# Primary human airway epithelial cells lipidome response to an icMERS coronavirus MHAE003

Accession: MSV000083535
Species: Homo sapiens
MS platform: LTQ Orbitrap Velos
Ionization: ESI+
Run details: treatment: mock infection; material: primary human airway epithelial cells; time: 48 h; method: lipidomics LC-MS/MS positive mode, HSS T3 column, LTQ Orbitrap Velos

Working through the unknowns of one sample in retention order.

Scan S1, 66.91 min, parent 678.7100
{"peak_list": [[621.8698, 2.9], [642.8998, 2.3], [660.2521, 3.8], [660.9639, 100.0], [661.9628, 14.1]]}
Likely inorganic or metal-containing ion. A better scan would help confirm this. Confidence 0.78.

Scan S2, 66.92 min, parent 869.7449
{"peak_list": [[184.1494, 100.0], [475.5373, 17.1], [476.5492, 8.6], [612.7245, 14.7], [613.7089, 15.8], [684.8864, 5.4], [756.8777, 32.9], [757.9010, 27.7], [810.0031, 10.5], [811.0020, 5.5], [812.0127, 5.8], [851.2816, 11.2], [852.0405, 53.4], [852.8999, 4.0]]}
Tentative composition C51H102N2O6P+. A better scan would help confirm this. Some main peaks are unassigned, so the spectrum may be mixed.

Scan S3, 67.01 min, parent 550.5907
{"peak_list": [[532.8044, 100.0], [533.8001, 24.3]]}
Likely inorganic or metal-containing ion. Confidence 0.80.

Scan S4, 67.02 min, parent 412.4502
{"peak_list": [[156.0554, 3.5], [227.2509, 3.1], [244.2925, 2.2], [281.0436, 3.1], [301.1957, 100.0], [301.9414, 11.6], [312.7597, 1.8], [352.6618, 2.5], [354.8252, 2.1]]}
Ion formula C27H58NO+; adduct and structure open. A better scan would help confirm this. Some main peaks are unassigned, so the spectrum may be mixed.

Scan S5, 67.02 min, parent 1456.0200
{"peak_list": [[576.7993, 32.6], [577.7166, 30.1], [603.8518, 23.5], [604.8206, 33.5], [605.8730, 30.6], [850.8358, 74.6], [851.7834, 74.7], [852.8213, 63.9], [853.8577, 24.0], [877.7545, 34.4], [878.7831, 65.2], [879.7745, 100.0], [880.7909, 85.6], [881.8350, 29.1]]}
Tentative composition C81H149O17P2+. Another ion of the same compound would help confirm this. Some main peaks are unassigned, so the spectrum may be mixed.

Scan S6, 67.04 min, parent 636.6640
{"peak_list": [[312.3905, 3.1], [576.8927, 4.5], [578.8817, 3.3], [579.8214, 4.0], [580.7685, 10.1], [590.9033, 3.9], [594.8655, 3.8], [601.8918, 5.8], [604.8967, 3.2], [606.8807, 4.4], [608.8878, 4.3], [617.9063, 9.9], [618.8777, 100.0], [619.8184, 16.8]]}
Ion formula C42H86NO2+; adduct and structure open. A better scan would help confirm this.

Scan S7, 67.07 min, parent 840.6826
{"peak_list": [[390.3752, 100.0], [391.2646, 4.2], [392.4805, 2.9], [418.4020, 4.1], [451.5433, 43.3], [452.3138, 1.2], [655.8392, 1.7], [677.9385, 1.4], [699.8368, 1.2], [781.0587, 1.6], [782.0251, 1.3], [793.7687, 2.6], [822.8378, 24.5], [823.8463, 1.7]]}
Tentatively the lipid PE O-44:3 (C49H94NO7P, [M+H]+). A better scan would help confirm this. Confidence 0.52.
Assigned peaks: 418.4020 C28H52NO+; 391.2646 C27H35O2+; 390.3752 C26H48NO+

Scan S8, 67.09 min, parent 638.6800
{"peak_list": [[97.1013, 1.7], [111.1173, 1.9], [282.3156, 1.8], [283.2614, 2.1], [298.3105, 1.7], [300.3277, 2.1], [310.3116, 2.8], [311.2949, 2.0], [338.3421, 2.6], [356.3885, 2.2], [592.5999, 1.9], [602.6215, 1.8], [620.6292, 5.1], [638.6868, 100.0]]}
Low-mass fragments fit 111.1173 C8H15+, 97.1013 C7H13+. Formula: undetermined. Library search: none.

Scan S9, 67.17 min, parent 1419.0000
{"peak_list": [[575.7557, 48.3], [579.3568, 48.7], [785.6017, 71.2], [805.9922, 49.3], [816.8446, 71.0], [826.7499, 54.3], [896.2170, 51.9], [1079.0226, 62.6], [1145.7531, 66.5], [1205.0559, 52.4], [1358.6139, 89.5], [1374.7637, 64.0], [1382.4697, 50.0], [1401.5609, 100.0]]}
Tentative composition C77H146NO17P2+. A better scan would help confirm this. Some main peaks are unassigned, so the spectrum may be mixed.

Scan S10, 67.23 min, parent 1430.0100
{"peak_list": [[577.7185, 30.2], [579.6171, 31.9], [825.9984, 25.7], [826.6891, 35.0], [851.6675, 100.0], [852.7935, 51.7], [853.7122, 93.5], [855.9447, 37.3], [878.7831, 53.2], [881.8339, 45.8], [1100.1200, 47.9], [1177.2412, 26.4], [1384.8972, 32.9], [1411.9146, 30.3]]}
Tentative composition C79H147O17P2+. Another ion of the same compound would help confirm this. Some main peaks are unassigned, so the spectrum may be mixed.

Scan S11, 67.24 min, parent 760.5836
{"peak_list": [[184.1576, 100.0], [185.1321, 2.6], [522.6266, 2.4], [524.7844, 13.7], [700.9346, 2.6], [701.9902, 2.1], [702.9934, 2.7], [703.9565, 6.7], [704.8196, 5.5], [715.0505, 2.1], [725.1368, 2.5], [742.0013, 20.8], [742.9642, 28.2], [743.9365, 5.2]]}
Tentative composition C42H83NO8P+. A better scan would help confirm this. Some main peaks are unassigned, so the spectrum may be mixed.

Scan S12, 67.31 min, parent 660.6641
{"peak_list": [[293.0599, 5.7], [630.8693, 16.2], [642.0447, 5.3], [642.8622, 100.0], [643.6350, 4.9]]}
Ion formula C44H86NO2+; adduct and structure open. A better scan would help confirm this. Some main peaks are unassigned, so the spectrum may be mixed.

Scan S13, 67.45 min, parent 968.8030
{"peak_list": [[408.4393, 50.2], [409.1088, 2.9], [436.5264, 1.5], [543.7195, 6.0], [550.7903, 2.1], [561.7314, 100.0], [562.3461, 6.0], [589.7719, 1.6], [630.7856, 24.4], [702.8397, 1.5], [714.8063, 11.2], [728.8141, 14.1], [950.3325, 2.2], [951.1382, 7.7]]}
Tentative composition C57H111NO8P+. A better scan would help confirm this.

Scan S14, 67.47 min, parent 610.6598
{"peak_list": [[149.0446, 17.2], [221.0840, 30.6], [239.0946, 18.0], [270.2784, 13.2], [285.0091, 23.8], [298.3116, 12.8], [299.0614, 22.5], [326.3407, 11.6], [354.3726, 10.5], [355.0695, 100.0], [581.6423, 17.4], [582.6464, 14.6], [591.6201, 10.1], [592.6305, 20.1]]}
Likely siloxane background ion. Confidence 0.95.

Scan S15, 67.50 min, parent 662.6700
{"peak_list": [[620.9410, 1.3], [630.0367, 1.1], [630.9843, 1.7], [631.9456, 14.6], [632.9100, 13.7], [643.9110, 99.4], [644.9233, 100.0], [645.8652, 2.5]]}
Tentative composition C44H86NO2+. The selected precursor is its M+2 isotope peak.

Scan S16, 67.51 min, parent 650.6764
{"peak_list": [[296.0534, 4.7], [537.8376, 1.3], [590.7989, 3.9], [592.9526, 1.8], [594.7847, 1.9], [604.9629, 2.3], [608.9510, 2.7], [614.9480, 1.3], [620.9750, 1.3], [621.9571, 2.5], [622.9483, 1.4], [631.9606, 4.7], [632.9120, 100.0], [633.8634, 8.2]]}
Likely inorganic or metal-containing ion. A better scan would help confirm this. Confidence 0.66.

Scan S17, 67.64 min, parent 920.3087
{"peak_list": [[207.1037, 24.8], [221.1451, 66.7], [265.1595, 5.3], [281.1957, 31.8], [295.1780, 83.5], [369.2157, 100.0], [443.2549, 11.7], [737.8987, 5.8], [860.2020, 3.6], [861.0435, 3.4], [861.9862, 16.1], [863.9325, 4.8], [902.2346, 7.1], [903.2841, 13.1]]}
Likely siloxane background ion. A better scan would help confirm this. Confidence 0.93.

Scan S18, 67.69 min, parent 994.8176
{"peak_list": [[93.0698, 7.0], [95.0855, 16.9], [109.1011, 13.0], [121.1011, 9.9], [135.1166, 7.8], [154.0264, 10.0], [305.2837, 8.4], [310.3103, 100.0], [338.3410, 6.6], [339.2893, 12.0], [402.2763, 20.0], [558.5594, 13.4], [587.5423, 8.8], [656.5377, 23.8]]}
Ion C59H113NO8P+, likely [M+H]+ of C59H112NO8P; structure open. Confidence 0.77.
Assigned peaks: 656.5377 C38H75NO5P+; 587.5423 C39H71O3+; 558.5594 C38H72NO+; 339.2893 C21H39O3+; 338.3410 C22H44NO+; 310.3103 C20H40NO+; 305.2837 C21H37O+; 154.0264 C3H9NO4P+; 135.1166 C10H15+; 121.1011 C9H13+; 109.1011 C8H13+; 95.0855 C7H11+; 93.0698 C7H9+
Chance of each structure for C59H112NO8P [M+H]+: CCCCCCC=CCCCCCCCCCC(=O)OC(COC=CCCCCCCC=CCCCCCCCC)COP(=O)(O)OCCNC(=O)CCCCCCCCCCCCCCCCC: 0.30; none of these: 0.70

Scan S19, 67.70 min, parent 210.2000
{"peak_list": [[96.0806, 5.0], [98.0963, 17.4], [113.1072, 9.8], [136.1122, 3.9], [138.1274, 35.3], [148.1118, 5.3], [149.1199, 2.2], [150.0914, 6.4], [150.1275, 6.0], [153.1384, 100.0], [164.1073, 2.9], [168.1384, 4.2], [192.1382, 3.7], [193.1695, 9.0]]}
Formula: undetermined. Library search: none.

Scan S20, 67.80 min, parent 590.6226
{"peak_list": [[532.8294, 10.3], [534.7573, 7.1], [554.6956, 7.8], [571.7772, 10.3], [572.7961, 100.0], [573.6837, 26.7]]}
Tentative composition C40H80NO+.

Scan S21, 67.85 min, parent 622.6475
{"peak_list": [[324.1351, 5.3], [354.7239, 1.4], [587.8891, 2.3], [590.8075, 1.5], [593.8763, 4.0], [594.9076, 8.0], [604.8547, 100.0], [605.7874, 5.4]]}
Tentative composition C41H84NO2+. A better scan would help confirm this. Some main peaks are unassigned, so the spectrum may be mixed.

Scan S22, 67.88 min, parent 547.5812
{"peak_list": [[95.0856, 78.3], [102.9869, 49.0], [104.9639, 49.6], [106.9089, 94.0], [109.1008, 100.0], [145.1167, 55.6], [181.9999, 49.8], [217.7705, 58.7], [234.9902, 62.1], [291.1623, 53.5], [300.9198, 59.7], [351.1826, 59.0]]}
Tentative composition C38H75O+. A better scan would help confirm this.

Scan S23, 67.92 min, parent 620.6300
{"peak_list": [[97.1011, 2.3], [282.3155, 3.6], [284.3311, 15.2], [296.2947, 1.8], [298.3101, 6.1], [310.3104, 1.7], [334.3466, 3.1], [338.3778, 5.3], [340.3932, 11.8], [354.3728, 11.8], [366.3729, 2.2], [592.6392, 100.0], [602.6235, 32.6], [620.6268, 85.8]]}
Likely inorganic or metal-containing ion. A better scan would help confirm this. Confidence 0.78.

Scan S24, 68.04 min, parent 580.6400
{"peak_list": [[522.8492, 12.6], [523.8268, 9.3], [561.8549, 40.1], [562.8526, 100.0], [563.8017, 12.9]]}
Ion formula C39H82NO+; adduct and structure open. A better scan would help confirm this.

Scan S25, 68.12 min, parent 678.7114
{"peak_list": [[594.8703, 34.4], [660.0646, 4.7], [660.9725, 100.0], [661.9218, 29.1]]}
Likely inorganic or metal-containing ion. A better scan would help confirm this. Confidence 0.72.

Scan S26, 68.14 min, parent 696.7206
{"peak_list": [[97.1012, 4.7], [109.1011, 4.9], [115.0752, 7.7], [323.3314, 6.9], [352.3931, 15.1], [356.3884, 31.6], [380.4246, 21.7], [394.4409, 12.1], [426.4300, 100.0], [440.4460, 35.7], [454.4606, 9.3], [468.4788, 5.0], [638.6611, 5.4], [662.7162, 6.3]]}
Ranked ion formulas (unconfirmed): C45H94NO3+ (97% of fragment height). Under C45H94NO3+: peaks explained: 468.4788 C30H62NO2+, 454.4606 C29H60NO2+, 440.4460 C28H58NO2+, 426.4300 C27H56NO2+, 394.4409 C27H56N+, 380.4246 C26H54N+, 356.3884 C23H50NO+, 352.3931 C24H50N+, 323.3314 C22H43O+, 115.0752 C6H11O2+, 109.1011 C8H13+, 97.1012 C7H13+. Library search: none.

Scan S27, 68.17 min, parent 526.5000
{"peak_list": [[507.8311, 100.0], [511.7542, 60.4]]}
Likely inorganic or metal-containing ion. A better scan would help confirm this. Confidence 0.76.

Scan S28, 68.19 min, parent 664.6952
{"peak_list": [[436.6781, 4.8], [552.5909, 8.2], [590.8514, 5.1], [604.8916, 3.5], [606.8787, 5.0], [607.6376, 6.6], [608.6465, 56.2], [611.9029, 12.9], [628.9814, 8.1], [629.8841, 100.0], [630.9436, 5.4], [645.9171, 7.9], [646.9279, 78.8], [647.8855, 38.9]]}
Tentative composition C44H90NO2+. A better scan would help confirm this.

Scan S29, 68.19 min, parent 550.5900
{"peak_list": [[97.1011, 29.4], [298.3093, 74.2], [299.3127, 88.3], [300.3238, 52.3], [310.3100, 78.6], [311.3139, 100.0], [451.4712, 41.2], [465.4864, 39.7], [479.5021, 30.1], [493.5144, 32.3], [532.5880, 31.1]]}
Tentative composition C37H76NO+. A better scan would help confirm this.
